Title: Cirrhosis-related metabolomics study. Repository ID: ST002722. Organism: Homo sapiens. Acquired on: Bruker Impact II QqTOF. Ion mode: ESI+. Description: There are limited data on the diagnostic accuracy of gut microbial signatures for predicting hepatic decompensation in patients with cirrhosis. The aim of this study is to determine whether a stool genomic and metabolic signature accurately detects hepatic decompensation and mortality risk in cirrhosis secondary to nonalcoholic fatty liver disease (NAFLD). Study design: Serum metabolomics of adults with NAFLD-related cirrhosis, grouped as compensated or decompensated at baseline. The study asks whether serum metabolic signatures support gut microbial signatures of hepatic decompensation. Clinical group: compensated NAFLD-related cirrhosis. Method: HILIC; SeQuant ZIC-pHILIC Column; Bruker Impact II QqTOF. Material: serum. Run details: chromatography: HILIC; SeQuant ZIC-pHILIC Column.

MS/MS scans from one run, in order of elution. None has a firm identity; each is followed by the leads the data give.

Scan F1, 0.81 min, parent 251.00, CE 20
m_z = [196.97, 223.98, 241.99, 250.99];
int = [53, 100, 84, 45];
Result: Likely inorganic or metal-containing ion. This scan alone may not settle the call.

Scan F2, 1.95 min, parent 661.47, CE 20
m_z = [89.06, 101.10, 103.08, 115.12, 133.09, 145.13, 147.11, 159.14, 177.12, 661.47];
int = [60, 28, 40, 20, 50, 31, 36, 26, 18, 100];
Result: Likely multiply charged ion. This ion alone may not settle the call. The spectrum may be mixed.

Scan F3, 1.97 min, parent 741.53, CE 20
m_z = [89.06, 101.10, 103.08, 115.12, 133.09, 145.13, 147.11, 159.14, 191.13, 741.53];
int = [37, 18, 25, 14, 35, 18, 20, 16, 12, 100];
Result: Likely multiply charged ion. This ion alone may not settle the call. The spectrum may be mixed.

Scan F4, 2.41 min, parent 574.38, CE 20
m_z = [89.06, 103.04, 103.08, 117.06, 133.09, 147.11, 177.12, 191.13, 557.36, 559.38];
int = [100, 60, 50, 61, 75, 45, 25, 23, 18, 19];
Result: Ion formula C26H56NO12+; adduct and structure open. This scan alone may not settle the call.

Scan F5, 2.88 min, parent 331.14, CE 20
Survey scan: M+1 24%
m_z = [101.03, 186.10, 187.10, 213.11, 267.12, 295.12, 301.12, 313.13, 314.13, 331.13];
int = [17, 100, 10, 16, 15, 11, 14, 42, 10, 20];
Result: Ion formula probably C14H20N4NaO4+. This ion alone may not settle the call.

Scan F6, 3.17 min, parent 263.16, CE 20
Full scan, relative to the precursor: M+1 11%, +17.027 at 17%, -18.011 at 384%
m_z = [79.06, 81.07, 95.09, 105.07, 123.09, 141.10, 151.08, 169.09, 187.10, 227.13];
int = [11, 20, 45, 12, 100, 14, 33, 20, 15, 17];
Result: Ion formula probably C15H23N2S+. The call may need more than this one scan.

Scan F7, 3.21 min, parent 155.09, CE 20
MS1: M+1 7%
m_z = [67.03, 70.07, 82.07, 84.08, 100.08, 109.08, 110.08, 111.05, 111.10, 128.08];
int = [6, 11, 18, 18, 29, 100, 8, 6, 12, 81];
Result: Ion formula probably C9H13O2+. What was isolated is the M+2 isotope of that ion.

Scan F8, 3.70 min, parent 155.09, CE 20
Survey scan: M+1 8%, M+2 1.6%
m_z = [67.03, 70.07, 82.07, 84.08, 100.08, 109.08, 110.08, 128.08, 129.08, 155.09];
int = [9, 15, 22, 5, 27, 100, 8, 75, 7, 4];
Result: Ion formula probably C9H13O2+. What was isolated is the M+2 isotope of that ion.

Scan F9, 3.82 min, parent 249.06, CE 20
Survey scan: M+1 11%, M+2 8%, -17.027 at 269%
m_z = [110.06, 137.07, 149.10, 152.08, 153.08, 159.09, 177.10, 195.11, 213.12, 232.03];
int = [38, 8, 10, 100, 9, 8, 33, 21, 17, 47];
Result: Ion formula probably C8H10N4NaO4+. This ion alone may not settle the call.

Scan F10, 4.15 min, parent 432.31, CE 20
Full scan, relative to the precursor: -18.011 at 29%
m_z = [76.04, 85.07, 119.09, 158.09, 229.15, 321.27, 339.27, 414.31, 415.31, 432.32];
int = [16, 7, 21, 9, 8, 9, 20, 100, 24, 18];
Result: Ion formula C26H42NO4+; adduct and structure open. This scan alone may not settle the call.

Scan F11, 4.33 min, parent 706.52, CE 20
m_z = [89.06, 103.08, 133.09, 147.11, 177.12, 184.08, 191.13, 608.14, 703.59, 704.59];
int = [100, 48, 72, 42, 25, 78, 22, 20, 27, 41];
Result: Ion formula probably C34H74NO13+. What was isolated is the M+2 isotope of that ion. The spectrum may be mixed.

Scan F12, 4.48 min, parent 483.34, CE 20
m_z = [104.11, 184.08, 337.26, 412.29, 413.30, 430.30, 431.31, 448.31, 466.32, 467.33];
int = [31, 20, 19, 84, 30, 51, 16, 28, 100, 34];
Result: Ion formula C26H47N2O6+; adduct and structure open. Class: Steroids and steroid derivatives. This scan alone may not settle the call.

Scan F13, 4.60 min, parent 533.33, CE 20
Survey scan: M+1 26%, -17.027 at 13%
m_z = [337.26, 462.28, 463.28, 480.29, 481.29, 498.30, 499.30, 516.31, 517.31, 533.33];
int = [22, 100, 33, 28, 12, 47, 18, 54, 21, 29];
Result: Ion formula probably C26H50N2O7P+. This ion alone may not settle the call.

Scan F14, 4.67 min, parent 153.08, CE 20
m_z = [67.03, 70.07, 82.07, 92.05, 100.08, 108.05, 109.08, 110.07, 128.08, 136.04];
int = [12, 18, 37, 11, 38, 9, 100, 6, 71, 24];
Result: Ion formula probably C6H9N4O+. The call may need more than this one scan.

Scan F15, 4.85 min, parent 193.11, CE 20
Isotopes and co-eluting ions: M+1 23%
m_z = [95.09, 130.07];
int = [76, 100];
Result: Ion formula probably C12H15O2+. What was isolated is the M+2 isotope of that ion.
